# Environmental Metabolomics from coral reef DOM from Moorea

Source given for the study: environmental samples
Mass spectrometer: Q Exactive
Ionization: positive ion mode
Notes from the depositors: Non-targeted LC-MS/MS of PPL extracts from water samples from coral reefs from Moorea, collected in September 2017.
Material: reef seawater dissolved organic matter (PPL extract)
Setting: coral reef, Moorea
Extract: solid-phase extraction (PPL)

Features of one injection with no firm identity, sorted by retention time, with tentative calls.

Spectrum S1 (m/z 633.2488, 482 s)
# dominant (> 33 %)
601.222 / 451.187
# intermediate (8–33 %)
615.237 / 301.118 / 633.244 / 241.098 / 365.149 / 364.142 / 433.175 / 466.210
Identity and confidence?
Neutral losses: H2O to 615.237, CH4O to 601.222.

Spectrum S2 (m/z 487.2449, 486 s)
# dominant (> 33 %)
455.210 / 152.071 [C8H10NO2+] / 487.246 [precursor] / 262.144 [C15H20NO3+] / 412.203 / 194.082 [C10H12NO3+] / 107.049 [C7H7O+] / 230.117 [C14H16NO2+]
# intermediate (8–33 %)
285.972 / 349.125
What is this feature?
The ion is C26H35N2O7+. A better scan would help confirm this. Confidence 0.90.

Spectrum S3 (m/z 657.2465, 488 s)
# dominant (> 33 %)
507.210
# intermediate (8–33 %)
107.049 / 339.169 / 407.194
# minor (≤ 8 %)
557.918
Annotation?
Candidate ion formulas, none certain: C24H41N4O17+ 0.11. Small ions: 107.049 C7H7O+.

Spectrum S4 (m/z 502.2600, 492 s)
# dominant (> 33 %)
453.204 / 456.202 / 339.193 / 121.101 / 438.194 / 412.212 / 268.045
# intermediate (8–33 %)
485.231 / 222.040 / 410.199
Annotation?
Small ions: 121.101 C9H13+.

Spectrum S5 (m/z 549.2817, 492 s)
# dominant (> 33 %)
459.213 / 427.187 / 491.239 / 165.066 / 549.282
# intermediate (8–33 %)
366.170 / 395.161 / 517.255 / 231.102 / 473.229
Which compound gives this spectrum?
Neutral losses: CH4O to 517.255.

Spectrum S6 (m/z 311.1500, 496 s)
# dominant (> 33 %)
293.194 / 279.123 [C15H19O5+] / 205.086 [C12H13O3+] / 247.097 [C14H15O4+]
# intermediate (8–33 %)
279.180 / 219.102 [C13H15O3+] / 279.225 / 85.065 [C5H9O+] / 177.091 [C11H13O2+] / 163.075 [C10H11O2+]
Annotation?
Ion formula probably C16H23O6+. This ion alone may not settle the call. Confidence 0.83.

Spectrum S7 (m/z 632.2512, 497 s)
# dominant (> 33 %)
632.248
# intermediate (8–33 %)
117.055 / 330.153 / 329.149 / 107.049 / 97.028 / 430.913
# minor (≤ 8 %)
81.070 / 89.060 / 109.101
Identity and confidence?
Small ions: 117.055 C5H9O3+, 109.101 C8H13+, 107.049 C7H7O+, 97.028 C5H5O2+, 89.060 C4H9O2+, 81.070 C6H9+.

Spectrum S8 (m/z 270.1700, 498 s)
# dominant (> 33 %)
102.055 [C4H8NO2+] / 169.123 [C10H17O2+] / 148.048 / 224.116
# intermediate (8–33 %)
147.044 [C9H7O2+] / 127.112 [C8H15O+] / 135.081 [C9H11O+] / 203.107 [C13H15O2+] / 209.092 / 103.054 [C8H7+]
Which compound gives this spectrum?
The ion is C14H24NO4+. A better scan would help confirm this. Confidence 0.94.

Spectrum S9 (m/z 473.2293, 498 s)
# dominant (> 33 %)
180.066 [C9H10NO3+] / 150.055 [C8H8NO2+] / 294.170 [C16H24NO4+] / 230.118 [C14H16NO2+]
# intermediate (8–33 %)
473.223 / 188.107 [C12H14NO+] / 262.144 [C15H20NO3+]
# minor (≤ 8 %)
154.086 [C8H12NO2+] / 220.134 [C13H18NO2+] / 107.049 [C7H7O+]
Annotation?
Ion formula probably C25H33N2O7+. Confidence 0.84.

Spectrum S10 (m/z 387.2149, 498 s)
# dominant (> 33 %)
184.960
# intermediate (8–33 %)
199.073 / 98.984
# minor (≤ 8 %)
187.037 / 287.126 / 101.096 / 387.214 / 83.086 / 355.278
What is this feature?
Ion formula probably C21H32NaO5+. This ion alone may not settle the call. Much of the strong signal is not assigned to this ion.

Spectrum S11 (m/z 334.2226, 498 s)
# dominant (> 33 %)
243.138 / 316.192 / 306.170 / 232.133 [C14H18NO2+] / 215.143 [C15H19O+] / 121.065 [C8H9O+] / 289.143
# intermediate (8–33 %)
217.123 [C14H17O2+] / 171.029 [C7H7O5+] / 235.133 [C14H19O3+]
Identity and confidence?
The ion is C16H32NO6+. A better scan would help confirm this. Confidence 0.97.

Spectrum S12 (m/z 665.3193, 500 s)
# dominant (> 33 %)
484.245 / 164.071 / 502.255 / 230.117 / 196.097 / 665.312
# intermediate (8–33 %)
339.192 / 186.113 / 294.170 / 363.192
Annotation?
No confident match or formula.

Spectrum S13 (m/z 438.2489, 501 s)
# dominant (> 33 %)
438.250 [precursor] / 210.113 [C11H16NO3+] / 131.049 [C9H7O+]
# intermediate (8–33 %)
103.054 [C8H7+] / 324.181 [C17H26NO5+] / 148.112 [C10H14N+] / 149.060 [C9H9O2+] / 102.055 [C4H8NO2+] / 107.049 [C7H7O+] / 330.191 [C16H28NO6+]
Identity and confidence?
Ion formula probably C23H36NO7+. Confidence 0.57.

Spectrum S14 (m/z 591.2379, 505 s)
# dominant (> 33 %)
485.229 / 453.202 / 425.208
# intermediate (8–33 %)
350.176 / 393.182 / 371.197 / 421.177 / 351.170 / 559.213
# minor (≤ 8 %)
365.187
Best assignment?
Candidate ion formulas, none certain: C29H39N2O9S+ 0.25.

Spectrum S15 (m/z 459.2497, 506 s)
# dominant (> 33 %)
262.144 [C15H20NO3+] / 230.118 [C14H16NO2+]
# intermediate (8–33 %)
459.251 [precursor] / 166.087 [C9H12NO2+] / 188.107 [C12H14NO+] / 294.170 [C16H24NO4+] / 427.224 [C24H31N2O5+] / 124.076 [C7H10NO+]
# minor (≤ 8 %)
138.092 [C8H12NO+] / 225.197 [C13H25N2O+]
Which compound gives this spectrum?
Ion C25H35N2O6+, likely [M+H]+ of C25H34N2O6; structure open. Confidence 0.82.
